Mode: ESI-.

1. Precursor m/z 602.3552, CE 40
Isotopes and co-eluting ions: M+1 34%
productMz:73.040; int:555; annotation:C2H5N2O-
productMz:78.958; int:1556
productMz:114.055; int:1569; annotation:C5H8NO2-
productMz:115.050; int:614; annotation:C4H7N2O2-
productMz:119.050; int:1066; annotation:C8H7O-
productMz:128.033; int:4531; annotation:C5H6NO3-
productMz:129.102; int:1032; annotation:C6H13N2O-
productMz:130.086; int:3364; annotation:C6H12NO2-
productMz:183.150; int:1348
productMz:227.140; int:3481
productMz:296.234; int:872; annotation:C21H30N-
productMz:546.419; int:544
productMz:558.258; int:1107
productMz:602.349; int:10000; annotation:C31H48N5O7- precursor
Best ion formula, uncertain: C31H48N5O7-. (p = 0.51). Retention time: 310 s.
Possible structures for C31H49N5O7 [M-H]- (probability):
- CCC(C)C(NC(=O)C1CCCN1C(=O)C(NC(=O)C(Cc1ccc(O)cc1)NC(=O)C(N)CC(C)C)C(C)C)C(=O)O (in silico): 9%
- CCC(C)C(NC(=O)C(N)Cc1ccc(O)cc1)C(=O)NC(C(=O)N1CCCC1C(=O)NC(CC(C)C)C(=O)O)C(C)C: 4%
- CCCC(N)C(=O)N1CCCC1C(=O)NC(Cc1ccc(O)cc1)C(=O)NC(C(=O)NC(CC(C)C)C(=O)O)C(C)CC: 3%
- not listed: 84%

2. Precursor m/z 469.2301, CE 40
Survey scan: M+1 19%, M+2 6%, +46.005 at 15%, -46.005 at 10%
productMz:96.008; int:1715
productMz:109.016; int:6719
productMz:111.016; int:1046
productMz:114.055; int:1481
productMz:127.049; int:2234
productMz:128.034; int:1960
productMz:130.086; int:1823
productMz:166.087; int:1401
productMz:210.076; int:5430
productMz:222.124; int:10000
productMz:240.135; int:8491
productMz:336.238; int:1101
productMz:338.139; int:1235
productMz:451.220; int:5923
Low-mass fragments fit 128.034 C5H6NO3-, 114.055 C5H8NO2-, 96.008 C4H2NO2-. Retention time: 314 s.

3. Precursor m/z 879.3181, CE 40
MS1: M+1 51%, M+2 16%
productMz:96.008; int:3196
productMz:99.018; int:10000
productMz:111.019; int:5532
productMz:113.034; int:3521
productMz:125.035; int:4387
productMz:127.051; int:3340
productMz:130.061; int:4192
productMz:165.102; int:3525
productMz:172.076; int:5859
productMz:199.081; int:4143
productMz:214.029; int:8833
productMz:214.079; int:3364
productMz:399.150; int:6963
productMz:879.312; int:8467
Low-mass fragments fit 113.034 C4H5N2O2-, 99.018 C3H3N2O2-, 96.008 C4H2NO2-. Retention time: 310 s.

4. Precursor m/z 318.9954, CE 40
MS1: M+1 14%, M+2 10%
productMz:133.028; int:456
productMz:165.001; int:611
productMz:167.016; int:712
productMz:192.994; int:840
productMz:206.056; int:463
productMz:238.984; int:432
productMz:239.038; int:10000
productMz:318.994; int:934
Precursor loses SO3 to 239.038. Formula candidates: C11H11O7S2- (95% of fragment height); C11H13O5P2S- (95% of fragment height). Retention time: 312 s.

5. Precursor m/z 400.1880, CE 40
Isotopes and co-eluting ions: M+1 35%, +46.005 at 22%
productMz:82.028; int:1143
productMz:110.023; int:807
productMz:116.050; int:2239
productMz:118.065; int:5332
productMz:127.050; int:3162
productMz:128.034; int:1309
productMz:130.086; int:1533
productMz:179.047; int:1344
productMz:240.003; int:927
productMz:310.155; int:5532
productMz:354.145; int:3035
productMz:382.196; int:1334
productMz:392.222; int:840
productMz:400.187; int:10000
Precursor loses C2H6O to 354.145. Formula candidates: C21H26N3O5- (89% of fragment height). If right, neutral C21H27N3O5, [M-H]-. If C21H26N3O5-: fragments: 354.145 C19H20N3O4-, 310.155 C18H20N3O2-, 130.086 C6H12NO2-, 128.034 C5H6NO3-, 127.050 C5H7N2O2-, 118.065 C8H8N-, 116.050 C8H6N-, 110.023 C5H4NO2-, 82.028 C4H4NO-. Retention time: 312 s.

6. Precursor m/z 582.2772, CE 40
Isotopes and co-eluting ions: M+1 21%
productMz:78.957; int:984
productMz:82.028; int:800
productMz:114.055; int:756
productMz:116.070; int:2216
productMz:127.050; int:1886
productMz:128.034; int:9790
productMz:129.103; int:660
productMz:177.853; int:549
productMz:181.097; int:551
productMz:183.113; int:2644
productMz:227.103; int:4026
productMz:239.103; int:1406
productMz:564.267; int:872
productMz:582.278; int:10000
Low-mass fragments fit 129.103 C6H13N2O-, 128.034 C5H6NO3-, 116.070 C5H10NO2-, 114.055 C5H8NO2-. Retention time: 314 s.

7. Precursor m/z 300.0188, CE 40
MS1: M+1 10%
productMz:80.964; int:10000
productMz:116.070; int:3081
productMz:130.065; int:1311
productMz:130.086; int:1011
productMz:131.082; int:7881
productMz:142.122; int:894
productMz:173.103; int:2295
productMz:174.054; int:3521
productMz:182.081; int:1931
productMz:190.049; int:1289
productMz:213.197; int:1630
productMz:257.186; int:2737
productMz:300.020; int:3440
Low-mass fragments fit 130.065 C9H8N-. Retention time: 311 s.

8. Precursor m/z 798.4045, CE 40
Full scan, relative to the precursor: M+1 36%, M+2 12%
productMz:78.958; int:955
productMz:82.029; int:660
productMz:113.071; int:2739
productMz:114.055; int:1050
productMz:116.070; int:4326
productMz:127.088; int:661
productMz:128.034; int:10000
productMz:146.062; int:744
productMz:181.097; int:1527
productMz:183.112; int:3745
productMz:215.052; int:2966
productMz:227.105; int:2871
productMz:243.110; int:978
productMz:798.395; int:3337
Low-mass fragments fit 128.034 C5H6NO3-, 127.088 C6H11N2O-, 116.070 C5H10NO2-, 114.055 C5H8NO2-, 113.071 C5H9N2O-, 82.029 C4H4NO-. Retention time: 309 s.

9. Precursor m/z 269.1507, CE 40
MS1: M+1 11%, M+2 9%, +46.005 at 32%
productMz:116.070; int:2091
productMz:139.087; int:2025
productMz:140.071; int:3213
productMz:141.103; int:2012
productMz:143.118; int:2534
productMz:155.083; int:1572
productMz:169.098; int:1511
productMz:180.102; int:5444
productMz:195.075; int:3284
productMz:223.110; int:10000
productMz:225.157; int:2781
Low-mass fragments fit 141.103 C7H13N2O-, 116.070 C5H10NO2-. Retention time: 309 s.

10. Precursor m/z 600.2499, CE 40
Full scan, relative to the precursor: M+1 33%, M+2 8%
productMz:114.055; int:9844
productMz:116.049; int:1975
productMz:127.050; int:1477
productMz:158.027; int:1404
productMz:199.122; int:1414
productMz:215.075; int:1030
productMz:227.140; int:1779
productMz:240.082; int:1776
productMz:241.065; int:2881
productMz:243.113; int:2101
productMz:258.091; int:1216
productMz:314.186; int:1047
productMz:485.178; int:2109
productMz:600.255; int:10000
Low-mass fragments fit 116.049 C8H6N-, 114.055 C5H8NO2-. Retention time: 313 s.

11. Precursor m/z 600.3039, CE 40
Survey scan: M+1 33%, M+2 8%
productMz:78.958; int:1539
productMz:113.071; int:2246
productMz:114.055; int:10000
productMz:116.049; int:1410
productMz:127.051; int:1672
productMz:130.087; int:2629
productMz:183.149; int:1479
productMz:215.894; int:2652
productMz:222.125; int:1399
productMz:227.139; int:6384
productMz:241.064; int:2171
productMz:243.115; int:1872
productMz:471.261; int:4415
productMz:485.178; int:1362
Precursor loses C5H7NO3 to 471.261. Low-mass fragments fit 116.049 C8H6N-, 114.055 C5H8NO2-, 113.071 C5H9N2O-. Retention time: 311 s.

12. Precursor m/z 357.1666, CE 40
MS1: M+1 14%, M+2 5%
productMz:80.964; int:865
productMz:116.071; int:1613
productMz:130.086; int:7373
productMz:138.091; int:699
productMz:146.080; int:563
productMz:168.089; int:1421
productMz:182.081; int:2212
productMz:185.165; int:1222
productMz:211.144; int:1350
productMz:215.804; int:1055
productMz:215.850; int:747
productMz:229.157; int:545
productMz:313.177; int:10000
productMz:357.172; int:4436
Formula candidates: C16H25N2O7- (68% of fragment height). If right, neutral C16H26N2O7, [M-H]-. If C16H25N2O7-: peaks explained: 313.177 C15H25N2O5-, 211.144 C11H19N2O2-, 185.165 C10H21N2O-, 182.081 C9H12NO3-, 146.080 C6H12NO3-, 138.091 C8H12NO-, 130.086 C6H12NO2-, 116.071 C5H10NO2-. Retention time: 310 s.

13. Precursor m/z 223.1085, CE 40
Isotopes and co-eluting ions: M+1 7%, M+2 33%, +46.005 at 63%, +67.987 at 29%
productMz:66.034; int:948; annotation:C4H4N-
productMz:79.956; int:640
productMz:80.964; int:1015
productMz:109.040; int:5430; annotation:C5H5N2O-
productMz:154.070; int:526
productMz:177.018; int:595
productMz:179.118; int:10000; annotation:C10H15N2O-
productMz:180.104; int:1580
productMz:195.072; int:674
productMz:215.081; int:1925
productMz:223.107; int:7793; annotation:C11H15N2O3- precursor
Likely formula C11H16N2O3 ([M-H]-, ion C11H15N2O3-). (p = 0.70). Retention time: 313 s.

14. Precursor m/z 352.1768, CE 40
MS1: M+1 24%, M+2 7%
productMz:128.107; int:965; annotation:C7H14NO-
productMz:130.086; int:10000; annotation:C6H12NO2-
productMz:130.108; int:438
productMz:172.098; int:421; annotation:C8H14NO3-
productMz:214.758; int:1211
productMz:214.808; int:573
productMz:308.185; int:977; annotation:C17H26NO4-
productMz:334.162; int:497; annotation:C18H24NO5-
productMz:352.176; int:5957; annotation:C18H26NO6- precursor
Tentatively CCC(C)C(NC(=O)CC1CCC(=O)C1CC=CCC(=O)O)C(=O)O or a related isomer (C18H27NO6, [M-H]-). Likely class: Carboxylic acids and derivatives. (p = 0.51). Retention time: 312 s.
Possible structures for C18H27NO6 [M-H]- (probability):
- CCC(C)C(NC(=O)CC1CCC(=O)C1CC=CCC(=O)O)C(=O)O: 37%
- not listed: 63%

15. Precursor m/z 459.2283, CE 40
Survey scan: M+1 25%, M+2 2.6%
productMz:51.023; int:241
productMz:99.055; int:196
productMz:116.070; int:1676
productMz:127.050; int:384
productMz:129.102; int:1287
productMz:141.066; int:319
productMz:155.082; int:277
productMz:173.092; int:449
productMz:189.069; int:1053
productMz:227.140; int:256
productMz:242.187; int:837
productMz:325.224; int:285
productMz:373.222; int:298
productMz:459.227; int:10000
Low-mass fragments fit 116.070 C5H10NO2-. Formula candidates: C28H31N2O4- (97% of fragment height); C20H35N4O6S- (97% of fragment height). Retention time: 309 s.
